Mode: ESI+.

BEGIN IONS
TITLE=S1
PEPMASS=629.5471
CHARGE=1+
133.0861 18
193.0836 15 C9H14NaO3+
417.3713 13
569.4925 32 C36H66NaO3+
571.5050 368
611.5311 14
629.5474 999 precursor
END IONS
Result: Tentative composition C39H74NaO4+. It comes off at 12.7 min.

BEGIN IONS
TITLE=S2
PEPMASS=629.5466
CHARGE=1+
89.0597 15
193.0822 30 C9H14NaO3+
417.3709 15
569.4875 27 C36H66NaO3+
571.5052 366
629.5475 999 precursor
END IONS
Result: Tentative composition C39H74NaO4+. It comes off at 12.8 min.

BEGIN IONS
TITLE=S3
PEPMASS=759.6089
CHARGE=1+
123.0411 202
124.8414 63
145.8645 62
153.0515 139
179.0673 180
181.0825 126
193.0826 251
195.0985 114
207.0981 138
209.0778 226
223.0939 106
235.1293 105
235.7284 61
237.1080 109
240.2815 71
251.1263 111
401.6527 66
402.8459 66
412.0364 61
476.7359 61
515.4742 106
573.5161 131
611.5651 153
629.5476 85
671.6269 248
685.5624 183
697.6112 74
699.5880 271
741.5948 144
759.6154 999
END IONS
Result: Mass differences fit H2O to 741.5948, C2H4O2 to 699.5880. It comes off at 12.8 min.

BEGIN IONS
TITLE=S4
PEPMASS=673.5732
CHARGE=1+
55.0789 25
62.0320 31
79.8997 31
88.8783 28
88.9444 28
123.0414 148
152.0224 29
153.0517 57 C6H10NaO3+
165.0886 57 C8H14NaO2+
190.2145 28
193.0825 48 C9H14NaO3+
194.8782 31
207.1361 33
264.2910 37
275.7393 36
296.2981 32
459.4152 54
467.5484 32
477.2352 29
487.3701 28
491.1861 34
501.4617 372
507.3042 29
523.3583 32
557.4901 119 C35H66NaO3+
559.5038 432
573.5181 449 C36H70NaO3+
599.5259 90
611.5746 342 C40H76NaO2+
613.5535 185
615.5295 410
655.5569 35 C41H76NaO4+
656.5632 33
673.5740 999 precursor
END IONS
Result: Tentative composition C41H78NaO5+. It comes off at 12.9 min.

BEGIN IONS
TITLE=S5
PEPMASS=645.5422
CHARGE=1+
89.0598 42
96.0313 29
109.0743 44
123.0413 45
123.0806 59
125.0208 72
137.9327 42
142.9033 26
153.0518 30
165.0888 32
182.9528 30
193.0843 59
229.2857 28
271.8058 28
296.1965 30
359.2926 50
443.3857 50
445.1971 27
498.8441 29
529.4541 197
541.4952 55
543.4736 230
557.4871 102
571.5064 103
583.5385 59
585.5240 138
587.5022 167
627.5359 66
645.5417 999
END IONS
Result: Formula candidates: C39H74NaO5+ 0.09. Mass differences fit C2H4O2 to 585.5240. Small ions: 89.0598 C4H9O2+. Commonly read as 89.0598 (polyethylene glycol unit), though other structures fit. It comes off at 12.9 min.

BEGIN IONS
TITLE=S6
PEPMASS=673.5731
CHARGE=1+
78.0655 34
81.1150 34
123.0414 206
125.0208 78 C4H6NaO3+
133.0850 41
137.0571 62 C6H10NaO2+
153.0522 85 C6H10NaO3+
155.9412 42
165.0882 57 C8H14NaO2+
193.0826 77 C9H14NaO3+
247.2048 46 C17H27O+
260.1690 34
331.2975 43
337.1603 42
383.1699 45
415.3896 41
459.4147 68 C29H56NaO2+
467.0852 43
501.4636 477
541.7339 39
557.4841 84
559.5052 716
573.5206 755
599.5286 103
601.3869 39
611.5731 249 C40H76NaO2+
613.5515 268 C39H74NaO3+
615.5268 339 C38H72NaO4+
621.1526 39
655.5428 75
673.5773 999 precursor
END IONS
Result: Tentative composition C41H78NaO5+. This ion alone may not settle the call. It comes off at 12.9 min.

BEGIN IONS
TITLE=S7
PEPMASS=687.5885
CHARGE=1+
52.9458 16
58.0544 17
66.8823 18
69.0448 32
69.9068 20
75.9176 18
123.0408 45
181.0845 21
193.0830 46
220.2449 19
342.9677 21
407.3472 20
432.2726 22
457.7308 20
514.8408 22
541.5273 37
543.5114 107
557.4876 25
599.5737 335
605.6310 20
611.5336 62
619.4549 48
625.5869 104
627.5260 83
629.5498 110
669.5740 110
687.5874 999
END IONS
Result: Formula candidates: C42H80NaO5+ 0.43. Mass differences fit H2O to 669.5740, C6H10O4 to 541.5273. Small ions: 69.0448 C3H5N2+. It comes off at 12.9 min.

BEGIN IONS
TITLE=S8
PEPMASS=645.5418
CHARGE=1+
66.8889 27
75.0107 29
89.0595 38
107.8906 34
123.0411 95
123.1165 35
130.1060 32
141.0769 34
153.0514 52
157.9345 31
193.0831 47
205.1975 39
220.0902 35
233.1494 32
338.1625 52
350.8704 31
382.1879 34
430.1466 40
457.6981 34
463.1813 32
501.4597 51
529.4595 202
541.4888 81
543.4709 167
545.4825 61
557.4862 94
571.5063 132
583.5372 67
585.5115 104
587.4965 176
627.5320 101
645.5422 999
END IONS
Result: Mass differences fit H2O to 627.5320. Small ions: 123.1165 C9H15+, 89.0595 C4H9O2+. Commonly read as 89.0595 (polyethylene glycol unit), though other structures fit. It comes off at 13.0 min.

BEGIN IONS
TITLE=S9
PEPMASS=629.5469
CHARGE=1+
61.9646 11
107.9424 12
111.0047 13
116.8684 11
123.0794 22
153.0512 17 C6H10NaO3+
193.0827 25 C9H14NaO3+
195.0974 22 C9H16NaO3+
254.7576 11
293.2903 11
312.1916 11
417.3674 28 C26H50NaO2+
429.6834 15
443.7975 12
450.9712 12
499.4496 11
541.5306 355
557.4733 12
567.5473 78 C38H72NaO+
569.4821 35
571.5059 108
583.5349 21
611.5357 259 C39H72NaO3+
629.5482 999 precursor
END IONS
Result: Tentative composition C39H74NaO4+. It comes off at 13.0 min.

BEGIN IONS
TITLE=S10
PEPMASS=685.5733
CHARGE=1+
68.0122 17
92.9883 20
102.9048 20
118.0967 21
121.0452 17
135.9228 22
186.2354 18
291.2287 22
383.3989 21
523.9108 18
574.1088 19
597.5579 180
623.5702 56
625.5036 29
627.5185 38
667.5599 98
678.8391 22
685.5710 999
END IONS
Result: Mass differences fit H2O to 667.5599. Small ions: 118.0967 C4H12N3O+, 68.0122 C3H2NO+. It comes off at 13.0 min.

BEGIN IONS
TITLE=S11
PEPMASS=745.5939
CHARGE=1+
52.0309 154
90.9108 200
101.9613 265
109.1006 252 C8H13+
113.9434 183
123.0411 473
153.0519 563 C6H10NaO3+
193.0828 553 C9H14NaO3+
195.0989 660 C9H16NaO3+
207.0984 204 C10H16NaO3+
235.1302 444 C12H20NaO3+
237.1094 218 C11H18NaO4+
249.1815 163 C14H26NaO2+
275.1947 180
319.2214 217 C18H32NaO3+
321.2401 183
380.6675 191
404.2381 183
413.9337 178
489.3540 999 C28H50NaO5+
489.4215 244
526.7217 185
529.4538 200 C33H62NaO3+
553.1569 194
573.4788 337
601.5469 271 C38H74NaO3+
611.2908 212
627.5262 213 C39H72NaO4+
657.6055 246 C40H81O6+
671.5722 476
685.6006 873 C41H81O7+
687.5729 319
END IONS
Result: Tentative composition C44H82NaO7+. It comes off at 13.0 min.

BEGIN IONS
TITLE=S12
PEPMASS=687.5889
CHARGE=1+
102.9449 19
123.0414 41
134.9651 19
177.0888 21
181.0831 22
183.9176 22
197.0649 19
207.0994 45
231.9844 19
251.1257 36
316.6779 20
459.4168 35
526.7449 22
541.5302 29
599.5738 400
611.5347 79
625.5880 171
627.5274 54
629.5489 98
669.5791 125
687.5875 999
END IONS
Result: Formula candidates: C42H80NaO5+ 0.43. Mass differences fit H2O to 669.5791. It comes off at 13.1 min.

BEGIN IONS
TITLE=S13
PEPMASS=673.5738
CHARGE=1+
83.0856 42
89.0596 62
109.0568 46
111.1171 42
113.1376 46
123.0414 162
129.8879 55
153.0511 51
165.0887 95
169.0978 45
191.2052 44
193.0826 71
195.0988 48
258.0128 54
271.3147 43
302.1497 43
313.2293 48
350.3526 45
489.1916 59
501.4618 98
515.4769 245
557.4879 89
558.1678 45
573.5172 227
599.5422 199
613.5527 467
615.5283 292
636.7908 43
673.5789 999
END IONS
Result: Mass differences fit C2H4O2 to 613.5527. Small ions: 111.1171 C8H15+, 89.0596 C4H9O2+, 83.0856 C6H11+. It comes off at 13.1 min.

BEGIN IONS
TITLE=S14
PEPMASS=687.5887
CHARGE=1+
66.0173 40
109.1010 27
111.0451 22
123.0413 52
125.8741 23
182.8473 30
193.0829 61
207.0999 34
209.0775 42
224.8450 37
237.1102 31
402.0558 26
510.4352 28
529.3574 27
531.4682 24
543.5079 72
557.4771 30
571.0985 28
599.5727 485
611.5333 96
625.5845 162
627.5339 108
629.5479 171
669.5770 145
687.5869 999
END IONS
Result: Formula candidates: C42H80NaO5+ 0.19. Mass differences fit H2O to 669.5770. Small ions: 109.1010 C8H13+. It comes off at 13.2 min.

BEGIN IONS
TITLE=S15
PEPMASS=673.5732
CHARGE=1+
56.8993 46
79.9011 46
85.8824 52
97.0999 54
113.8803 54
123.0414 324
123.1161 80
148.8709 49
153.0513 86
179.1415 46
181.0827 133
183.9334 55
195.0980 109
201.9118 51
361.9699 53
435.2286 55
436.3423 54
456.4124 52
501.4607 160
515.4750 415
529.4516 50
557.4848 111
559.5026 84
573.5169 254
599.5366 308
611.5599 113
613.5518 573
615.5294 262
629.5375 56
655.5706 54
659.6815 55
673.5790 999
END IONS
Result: Mass differences fit C2H4O2 to 613.5518. Small ions: 123.1161 C9H15+, 97.0999 C7H13+. It comes off at 13.2 min.

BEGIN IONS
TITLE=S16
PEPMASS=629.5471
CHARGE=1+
89.0600 17
109.1013 17
111.0056 34 C3H4NaO3+
193.0840 22
417.3688 18
541.5297 425
567.5462 127 C38H72NaO+
571.5012 29 C36H68NaO3+
583.5366 22 C38H72NaO2+
611.5345 397 C39H72NaO3+
629.5472 999 precursor
END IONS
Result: Tentative composition C39H74NaO4+. It comes off at 13.2 min.

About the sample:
Instrument: LTQ Orbitrap Elite
Run details: material: sea spray aerosol on filter; run type: standard
Title: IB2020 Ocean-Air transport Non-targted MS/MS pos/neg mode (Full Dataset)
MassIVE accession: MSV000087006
